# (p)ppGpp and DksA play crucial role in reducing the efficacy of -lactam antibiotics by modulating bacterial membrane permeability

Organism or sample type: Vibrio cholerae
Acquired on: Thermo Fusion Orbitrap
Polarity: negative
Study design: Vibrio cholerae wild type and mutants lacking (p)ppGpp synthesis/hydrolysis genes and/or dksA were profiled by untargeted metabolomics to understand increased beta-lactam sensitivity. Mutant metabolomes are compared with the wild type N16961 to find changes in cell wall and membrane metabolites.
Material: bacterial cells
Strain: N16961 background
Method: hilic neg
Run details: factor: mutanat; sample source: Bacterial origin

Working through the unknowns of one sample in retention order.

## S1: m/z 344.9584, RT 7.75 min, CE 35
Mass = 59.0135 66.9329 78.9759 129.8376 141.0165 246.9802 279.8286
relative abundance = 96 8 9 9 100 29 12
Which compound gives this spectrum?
Neutral losses: H3PO4 to 246.9802. Formula: undetermined. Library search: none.

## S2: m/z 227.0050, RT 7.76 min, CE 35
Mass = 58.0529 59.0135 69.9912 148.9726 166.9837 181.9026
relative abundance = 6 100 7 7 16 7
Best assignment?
Candidate ion formulas, none certain: C6H11O5S2- 0.46. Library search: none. The spectrum may be mixed.

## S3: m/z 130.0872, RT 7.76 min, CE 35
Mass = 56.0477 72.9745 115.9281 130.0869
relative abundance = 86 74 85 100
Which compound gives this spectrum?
Best ion formula, uncertain: C6H12NO2-. This scan alone may not settle the call. Some main peaks are unassigned, so the spectrum may be mixed.

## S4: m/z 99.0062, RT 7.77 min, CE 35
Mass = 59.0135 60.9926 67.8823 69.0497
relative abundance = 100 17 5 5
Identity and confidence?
Probably not a sample metabolite as such: salt cluster ion, C2H4O3Na-. This scan alone may not settle the call.

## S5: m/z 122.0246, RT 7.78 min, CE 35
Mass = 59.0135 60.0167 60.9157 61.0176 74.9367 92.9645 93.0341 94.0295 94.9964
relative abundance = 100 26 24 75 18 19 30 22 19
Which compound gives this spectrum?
Ion C6H4NO2-, likely [M-H]- of C6H5NO2; structure open.

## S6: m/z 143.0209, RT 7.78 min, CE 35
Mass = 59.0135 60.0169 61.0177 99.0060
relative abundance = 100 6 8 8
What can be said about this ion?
Best ion formula, uncertain: C3H3N4O3-. The spectrum may be mixed.

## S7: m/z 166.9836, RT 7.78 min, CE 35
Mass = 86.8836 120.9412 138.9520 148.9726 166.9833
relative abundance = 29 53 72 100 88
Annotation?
Likely inorganic or metal-containing ion.

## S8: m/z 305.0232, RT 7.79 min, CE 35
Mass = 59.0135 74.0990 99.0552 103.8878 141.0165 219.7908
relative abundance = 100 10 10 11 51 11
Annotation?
Probably not a sample metabolite as such: salt cluster ion, C8H12O8Na3-. This scan alone may not settle the call.

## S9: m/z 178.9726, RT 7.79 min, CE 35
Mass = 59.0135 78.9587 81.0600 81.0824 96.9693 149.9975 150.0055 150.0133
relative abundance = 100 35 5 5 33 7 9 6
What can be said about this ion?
Probably not a sample metabolite as such: salt cluster ion, C2H5O6PNa-. The spectrum may be mixed.

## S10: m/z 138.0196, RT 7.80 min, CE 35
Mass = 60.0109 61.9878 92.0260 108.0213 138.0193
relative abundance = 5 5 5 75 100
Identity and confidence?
Ion C6H4NO3-, likely [M-H]- of C6H5NO3; structure open.

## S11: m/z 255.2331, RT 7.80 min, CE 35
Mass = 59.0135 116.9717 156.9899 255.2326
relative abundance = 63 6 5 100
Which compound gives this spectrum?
Ion C16H31O2-, likely [M-H]- of C16H32O2; structure open.
Chance of each structure for C16H32O2 [M-H]-: 35% Palmitic acid, CCCCCCCCCCCCCCCC(=O)O; 11% Tetradecyl acetate, CCCCCCCCCCCCCCOC(C)=O; 54% something else
Peak assignments: 59.0135 = C2H3O2-; 255.2326 = C16H31O2- precursor

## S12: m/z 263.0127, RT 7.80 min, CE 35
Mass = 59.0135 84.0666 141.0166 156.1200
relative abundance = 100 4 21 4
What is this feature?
Probably not a sample metabolite as such: salt cluster ion, C6H10O7Na3-. This scan alone may not settle the call. The spectrum may be mixed.

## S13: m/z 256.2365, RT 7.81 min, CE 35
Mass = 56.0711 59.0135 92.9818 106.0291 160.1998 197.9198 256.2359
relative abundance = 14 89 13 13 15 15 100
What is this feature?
Ion C16H31O2-, likely [M-H]- of C16H32O2; structure open. The selected precursor is its M+1 isotope peak.

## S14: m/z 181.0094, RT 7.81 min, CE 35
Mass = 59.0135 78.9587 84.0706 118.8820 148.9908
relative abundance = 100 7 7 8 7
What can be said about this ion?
Probably not a sample metabolite as such: salt cluster ion, C4H7O5Na2-. This scan alone may not settle the call.

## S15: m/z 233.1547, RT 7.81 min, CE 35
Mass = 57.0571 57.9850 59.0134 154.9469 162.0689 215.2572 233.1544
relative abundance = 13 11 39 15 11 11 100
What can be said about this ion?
Best ion formula, uncertain: C15H21O2-.
Peak assignments: 59.0134 = C2H3O2-; 162.0689 = C10H10O2-•; 233.1544 = C15H21O2- precursor

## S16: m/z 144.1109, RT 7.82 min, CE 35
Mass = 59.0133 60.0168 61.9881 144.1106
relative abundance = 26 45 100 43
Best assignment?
Best ion formula, uncertain: C8H15O2-. The selected precursor is its M+1 isotope peak.

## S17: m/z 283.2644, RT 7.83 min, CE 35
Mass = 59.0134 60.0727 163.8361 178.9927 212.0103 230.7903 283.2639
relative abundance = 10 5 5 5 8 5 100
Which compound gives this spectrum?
The ion is C18H35O2-.

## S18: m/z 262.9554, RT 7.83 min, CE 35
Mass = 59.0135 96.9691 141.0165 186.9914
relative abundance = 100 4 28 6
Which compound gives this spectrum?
Probably not a sample metabolite as such: salt cluster ion, C4H6O8ClNa2-.

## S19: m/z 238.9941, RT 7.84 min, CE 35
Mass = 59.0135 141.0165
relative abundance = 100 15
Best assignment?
Probably not a sample metabolite as such: salt cluster ion, C4H9O8PNa-.

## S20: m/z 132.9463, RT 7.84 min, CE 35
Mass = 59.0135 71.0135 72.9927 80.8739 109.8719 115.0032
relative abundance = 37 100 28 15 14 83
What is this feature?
Formula: undetermined. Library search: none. The spectrum may be mixed.

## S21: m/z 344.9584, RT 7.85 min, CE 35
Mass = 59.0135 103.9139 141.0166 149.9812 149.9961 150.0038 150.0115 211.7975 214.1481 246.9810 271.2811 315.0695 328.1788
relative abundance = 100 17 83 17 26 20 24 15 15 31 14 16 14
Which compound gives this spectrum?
Neutral losses: H3PO4 to 246.9810. Formula: undetermined. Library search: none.

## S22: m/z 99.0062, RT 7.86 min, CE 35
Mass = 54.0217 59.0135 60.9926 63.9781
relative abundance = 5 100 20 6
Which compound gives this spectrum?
Probably not a sample metabolite as such: salt cluster ion, C2H4O3Na-. This scan alone may not settle the call.
